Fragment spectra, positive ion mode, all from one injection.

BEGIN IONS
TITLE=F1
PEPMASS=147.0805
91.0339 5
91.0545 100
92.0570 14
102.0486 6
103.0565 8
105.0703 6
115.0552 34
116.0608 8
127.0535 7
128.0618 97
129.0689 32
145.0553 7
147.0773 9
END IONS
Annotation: Best ion formula, uncertain: C10H11O+. Observed at 258 s.
Peak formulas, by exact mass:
128.0618 C10H8+•
115.0552 C9H7+
105.0703 C8H9+
91.0545 C7H7+

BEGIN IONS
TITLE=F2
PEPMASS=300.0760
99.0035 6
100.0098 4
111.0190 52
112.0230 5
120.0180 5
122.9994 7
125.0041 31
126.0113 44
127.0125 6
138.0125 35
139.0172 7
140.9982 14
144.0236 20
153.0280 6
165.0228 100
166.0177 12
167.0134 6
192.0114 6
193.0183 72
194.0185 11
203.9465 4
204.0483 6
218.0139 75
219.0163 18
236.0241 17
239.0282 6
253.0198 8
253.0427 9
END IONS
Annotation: Best ion formula, uncertain: C10H14N5O4S+. Observed at 40 s.
Peak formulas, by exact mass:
236.0241 C8H6N5O2S+
193.0183 C7H5N4OS+
167.0134 C3H7N2O4S+
144.0236 C4H6N3OS+
138.0125 C5H4N3S+
126.0113 C4H4N3S+
125.0041 C4H3N3S+•
111.0190 C4H3N2O2+

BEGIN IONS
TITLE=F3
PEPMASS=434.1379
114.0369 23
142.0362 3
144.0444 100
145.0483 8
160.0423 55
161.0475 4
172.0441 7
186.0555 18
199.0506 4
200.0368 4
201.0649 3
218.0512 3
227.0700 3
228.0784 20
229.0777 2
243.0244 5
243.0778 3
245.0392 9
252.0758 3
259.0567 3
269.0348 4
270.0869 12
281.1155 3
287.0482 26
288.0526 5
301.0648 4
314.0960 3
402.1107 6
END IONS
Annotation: Tentatively COC(=O)C(NC(=O)c1c(-c2ccccc2)noc1C)C1NC(C(=O)O)C(C)(C)S1 or a related isomer (C20H23N3O6S, [M+H]+). Observed at 284 s.
Peak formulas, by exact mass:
402.1107 C19H20N3O5S+
287.0482 C14H11N2O3S+
270.0869 C14H12N3O3+
245.0392 C12H9N2O2S+
243.0244 C12H7N2O2S+
200.0368 C8H10NO3S+
172.0441 C7H10NO2S+
160.0423 C6H10NO2S+
144.0444 C9H6NO+
114.0369 C5H8NS+
Chance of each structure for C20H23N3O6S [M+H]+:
COC(=O)C(NC(=O)c1c(-c2ccccc2)noc1C)C1NC(C(=O)O)C(C)(C)S1 0.27
other 0.73

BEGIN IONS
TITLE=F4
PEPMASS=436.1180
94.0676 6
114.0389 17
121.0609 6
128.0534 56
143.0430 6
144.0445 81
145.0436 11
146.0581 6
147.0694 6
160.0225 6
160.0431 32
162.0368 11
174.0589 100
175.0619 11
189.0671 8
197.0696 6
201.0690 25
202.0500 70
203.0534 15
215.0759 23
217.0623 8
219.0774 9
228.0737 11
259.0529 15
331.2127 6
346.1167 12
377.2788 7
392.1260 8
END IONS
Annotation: Likely formula C19H21N3O7S ([M+H]+, ion C19H22N3O7S+). Observed at 207 s.
Peak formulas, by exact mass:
392.1260 C18H22N3O5S+
346.1167 C17H18N2O6+•
259.0529 C13H11N2O2S+
228.0737 C9H12N2O5+•
219.0774 C11H11N2O3+
217.0623 C11H9N2O3+
189.0671 C10H9N2O2+
174.0589 C7H12NO2S+
162.0368 C9H8NS+
160.0431 C6H10NO2S+
160.0225 C9H6NS+
145.0436 C5H9N2OS+
144.0445 C9H6NO+
128.0534 C6H10NS+
121.0609 C3H9N2O3+
Chance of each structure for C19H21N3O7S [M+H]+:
CC1(C)SC(C(NC(=O)c2c(-c3ccccc3)noc2CO)C(=O)O)NC1C(=O)O (in silico) 0.12
CC1(C)SC(C(NC(=O)c2c(CC(=O)O)[nH]c3ccccc23)C(=O)O)NC1C(=O)O (in silico) 0.07
other 0.81

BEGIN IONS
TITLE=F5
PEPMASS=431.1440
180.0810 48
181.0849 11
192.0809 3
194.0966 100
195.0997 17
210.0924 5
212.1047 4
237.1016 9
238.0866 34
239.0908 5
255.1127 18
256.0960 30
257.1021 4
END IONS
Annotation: Likely NC(=O)N1c2ccccc2CC(OC2OC(C(=O)O)C(O)C(O)C2O)c2ccccc21 or a close isomer (C21H22N2O8, [M+H]+). Observed at 222 s.
Peak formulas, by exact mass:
256.0960 C15H14NO3+
255.1127 C15H15N2O2+
238.0866 C15H12NO2+
237.1016 C15H13N2O+
210.0924 C14H12NO+
194.0966 C14H12N+
180.0810 C13H10N+
Chance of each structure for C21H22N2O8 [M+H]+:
NC(=O)N1c2ccccc2CC(OC2OC(C(=O)O)C(O)C(O)C2O)c2ccccc21 0.75
other 0.25

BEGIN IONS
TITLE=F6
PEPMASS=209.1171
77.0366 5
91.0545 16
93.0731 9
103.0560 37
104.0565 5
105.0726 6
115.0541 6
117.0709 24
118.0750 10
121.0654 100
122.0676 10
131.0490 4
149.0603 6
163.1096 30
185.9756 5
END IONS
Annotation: Best ion formula, uncertain: C12H17O3+. This spectrum alone may not be enough to confirm it. Observed at 283 s.
Peak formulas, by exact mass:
149.0603 C9H9O2+
131.0490 C9H7O+
121.0654 C8H9O+
117.0709 C9H9+
115.0541 C9H7+
91.0545 C7H7+

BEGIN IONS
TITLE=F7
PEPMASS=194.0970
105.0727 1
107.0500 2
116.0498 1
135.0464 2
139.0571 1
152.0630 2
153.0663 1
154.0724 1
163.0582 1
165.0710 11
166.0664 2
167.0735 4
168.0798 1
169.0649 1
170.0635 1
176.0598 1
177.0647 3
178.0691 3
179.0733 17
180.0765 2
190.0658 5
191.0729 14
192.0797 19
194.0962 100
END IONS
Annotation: Ion formula C14H12N+; adduct and structure open. This scan alone may not settle the call. Observed at 256 s.

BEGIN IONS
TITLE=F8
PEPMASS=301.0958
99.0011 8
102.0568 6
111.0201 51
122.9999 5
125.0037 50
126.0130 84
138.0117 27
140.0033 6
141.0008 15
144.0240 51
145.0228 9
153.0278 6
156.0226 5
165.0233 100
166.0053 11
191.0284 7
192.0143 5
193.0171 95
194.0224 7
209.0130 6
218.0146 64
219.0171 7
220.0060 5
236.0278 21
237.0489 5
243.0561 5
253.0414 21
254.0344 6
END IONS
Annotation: Probably not a sample metabolite as such: iron adduct ion, FeC9H25O7+. Observed at 36 s.

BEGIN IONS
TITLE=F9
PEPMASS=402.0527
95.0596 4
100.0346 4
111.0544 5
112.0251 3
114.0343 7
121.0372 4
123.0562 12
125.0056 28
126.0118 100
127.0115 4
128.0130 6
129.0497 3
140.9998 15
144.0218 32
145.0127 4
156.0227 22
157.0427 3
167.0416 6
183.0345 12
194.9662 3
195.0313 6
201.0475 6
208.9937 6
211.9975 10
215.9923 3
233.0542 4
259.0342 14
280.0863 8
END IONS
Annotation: [M+H]+ of C13H15N5O6S2; best candidate, uncertain: CON=C(C(=O)NC(C(=O)O)C1NC(C(=O)O)=CCS1)c1csc(N)n1. Observed at 83 s.
Peak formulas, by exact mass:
280.0863 C11H14N5O2S+
183.0345 C6H7N4OS+
156.0227 C5H6N3OS+
144.0218 C4H6N3OS+
126.0118 C4H4N3S+
125.0056 C6H5OS+
123.0562 C6H7N2O+
95.0596 C5H7N2+
Chance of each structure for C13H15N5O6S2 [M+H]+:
CON=C(C(=O)NC(C(=O)O)C1NC(C(=O)O)=CCS1)c1csc(N)n1 0.60
other 0.40

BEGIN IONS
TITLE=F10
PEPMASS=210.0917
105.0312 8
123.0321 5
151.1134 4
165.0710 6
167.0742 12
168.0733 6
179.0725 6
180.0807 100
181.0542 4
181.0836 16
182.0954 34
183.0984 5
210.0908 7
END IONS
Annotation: Best ion formula, uncertain: C14H12NO+. This spectrum alone may not be enough to confirm it. Observed at 227 s.
Peak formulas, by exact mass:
210.0908 C14H12NO+ precursor
180.0807 C13H10N+
167.0742 C12H9N+•
165.0710 C13H9+
Chance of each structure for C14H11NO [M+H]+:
9,10-dihydroacridine-9-carbaldehyde, O=CC1c2ccccc2Nc2ccccc21 0.10
other 0.90

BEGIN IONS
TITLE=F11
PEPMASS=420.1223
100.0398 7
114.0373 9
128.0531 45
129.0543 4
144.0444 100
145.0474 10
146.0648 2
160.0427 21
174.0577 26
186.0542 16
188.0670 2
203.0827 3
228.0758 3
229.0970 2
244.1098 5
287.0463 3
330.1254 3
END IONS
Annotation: Likely Cc1onc(-c2ccccc2)c1C(=O)NC(C(=O)O)C1NC(C(=O)O)C(C)(C)S1 (C19H21N3O6S, [M+H]+). Class: Carboxylic acids and derivatives. Observed at 231 s.
Peak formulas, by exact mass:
174.0577 C7H12NO2S+
160.0427 C6H10NO2S+
144.0444 C9H6NO+
128.0531 C6H10NS+
114.0373 C5H8NS+
100.0398 C4H6NO2+
Chance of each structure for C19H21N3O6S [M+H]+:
Cc1onc(-c2ccccc2)c1C(=O)NC(C(=O)O)C1NC(C(=O)O)C(C)(C)S1 0.86
other 0.14

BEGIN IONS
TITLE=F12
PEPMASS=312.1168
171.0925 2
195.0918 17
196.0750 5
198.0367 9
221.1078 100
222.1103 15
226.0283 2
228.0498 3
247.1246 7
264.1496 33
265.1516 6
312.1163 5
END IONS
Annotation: Likely 6-piperazin-1-ylbenzo[b][1,4]benzothiazepine 11-oxide, O=S1c2ccccc2N=C(N2CCNCC2)c2ccccc21 (C17H17N3OS, [M+H]+). Class: Benzothiazepines. Observed at 200 s.
Peak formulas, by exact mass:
312.1163 C17H18N3OS+ precursor
264.1496 C17H18N3+
247.1246 C17H15N2+
221.1078 C15H13N2+
198.0367 C12H8NS+
196.0750 C13H10NO+
195.0918 C13H11N2+
Chance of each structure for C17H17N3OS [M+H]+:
6-piperazin-1-ylbenzo[b][1,4]benzothiazepine 11-oxide, O=S1c2ccccc2N=C(N2CCNCC2)c2ccccc21 0.77
other 0.23

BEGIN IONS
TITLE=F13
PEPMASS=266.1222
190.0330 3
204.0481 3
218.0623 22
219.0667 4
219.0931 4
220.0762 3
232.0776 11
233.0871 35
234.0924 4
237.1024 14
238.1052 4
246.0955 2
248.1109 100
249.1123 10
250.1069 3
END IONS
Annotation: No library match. Tentative formulas, best first: C14H20NO2S+ (47% of fragment height). Losses from the precursor: H2O to 248.1109. Observed at 288 s.

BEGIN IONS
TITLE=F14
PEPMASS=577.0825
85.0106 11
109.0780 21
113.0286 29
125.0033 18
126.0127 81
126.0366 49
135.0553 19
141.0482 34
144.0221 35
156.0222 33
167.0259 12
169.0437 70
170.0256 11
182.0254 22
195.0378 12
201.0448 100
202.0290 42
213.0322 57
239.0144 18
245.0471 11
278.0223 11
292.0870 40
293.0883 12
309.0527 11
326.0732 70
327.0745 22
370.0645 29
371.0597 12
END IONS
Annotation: Best ion formula, uncertain: C22H21N6O9S2+. Observed at 164 s.
Peak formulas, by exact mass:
195.0378 C4H11N4OS2+
169.0437 C7H9N2OS+
156.0222 C5H6N3OS+
144.0221 C4H6N3OS+
141.0482 C6H9N2S+
135.0553 C7H7N2O+
126.0366 C6H8NS+
126.0127 C4H4N3S+
85.0106 C4H5S+
Chance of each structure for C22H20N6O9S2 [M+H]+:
Nc1nc(C(=NOCC(=O)O)C(=O)NC2C(=O)N3CC(C=Cc4ccc([N+](=O)[O-])cc4)(C(=O)O)CSC23)cs1 0.09
Nc1nc(C(=NOCC(=O)O)C(=O)NC2C(=O)N3CC(C=Cc4ccccc4[N+](=O)[O-])(C(=O)O)CSC23)cs1 0.05
CON=C(C(=O)NC1C(=O)N2C(C(=O)O)=C(COC(=O)C=Cc3cc(=O)c(O)c[nH]3)CSC12)c1csc(N)n1 0.04
other 0.82

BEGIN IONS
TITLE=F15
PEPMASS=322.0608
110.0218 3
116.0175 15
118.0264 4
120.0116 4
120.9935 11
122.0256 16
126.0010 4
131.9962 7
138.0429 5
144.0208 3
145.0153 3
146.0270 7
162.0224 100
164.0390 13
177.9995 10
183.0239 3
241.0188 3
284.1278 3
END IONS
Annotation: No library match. Formula: undetermined. Observed at 37 s.

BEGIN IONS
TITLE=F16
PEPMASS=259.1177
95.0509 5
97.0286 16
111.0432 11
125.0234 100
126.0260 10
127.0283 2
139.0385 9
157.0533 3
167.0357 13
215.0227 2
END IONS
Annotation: Likely formula C12H18O6 ([M+H]+, ion C12H19O6+). Observed at 246 s.
Peak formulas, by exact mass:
139.0385 C7H7O3+
125.0234 C6H5O3+
111.0432 C6H7O2+
97.0286 C5H5O2+

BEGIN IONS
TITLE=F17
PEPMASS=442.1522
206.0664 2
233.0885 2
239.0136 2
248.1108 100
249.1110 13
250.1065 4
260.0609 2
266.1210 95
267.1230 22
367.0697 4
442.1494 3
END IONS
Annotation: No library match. Formula: undetermined. Losses from the precursor: C6H8O6 to 266.1210. Observed at 215 s.

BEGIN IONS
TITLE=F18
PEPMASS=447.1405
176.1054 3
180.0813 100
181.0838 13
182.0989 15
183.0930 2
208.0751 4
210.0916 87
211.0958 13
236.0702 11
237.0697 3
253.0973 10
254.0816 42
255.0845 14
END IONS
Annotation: Tentatively NC(=O)N1c2ccccc2C(O)C(OC2OC(C(=O)O)C(O)C(O)C2O)c2ccccc21 or a related isomer (C21H22N2O9, [M+H]+). Observed at 189 s.
Peak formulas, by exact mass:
254.0816 C15H12NO3+
253.0973 C15H13N2O2+
236.0702 C15H10NO2+
210.0916 C14H12NO+
208.0751 C14H10NO+
180.0813 C13H10N+
Chance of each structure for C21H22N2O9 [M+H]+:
NC(=O)N1c2ccccc2C(O)C(OC2OC(C(=O)O)C(O)C(O)C2O)c2ccccc21 0.61
other 0.39

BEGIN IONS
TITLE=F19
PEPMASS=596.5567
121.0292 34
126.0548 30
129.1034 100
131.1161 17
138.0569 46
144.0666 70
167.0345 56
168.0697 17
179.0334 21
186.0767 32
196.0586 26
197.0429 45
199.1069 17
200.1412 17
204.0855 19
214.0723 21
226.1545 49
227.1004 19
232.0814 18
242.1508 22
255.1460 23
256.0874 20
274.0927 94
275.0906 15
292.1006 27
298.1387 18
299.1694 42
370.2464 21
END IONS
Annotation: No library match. Formula: undetermined. Low-mass fragments fit 144.0666 C6H10NO3+, 129.1034 C6H13N2O+. Observed at 181 s.

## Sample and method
Sample origin: Homo sapiens
Instrument: maXis
This injection: material: plasma
Data set: S aureus infection biomarkers
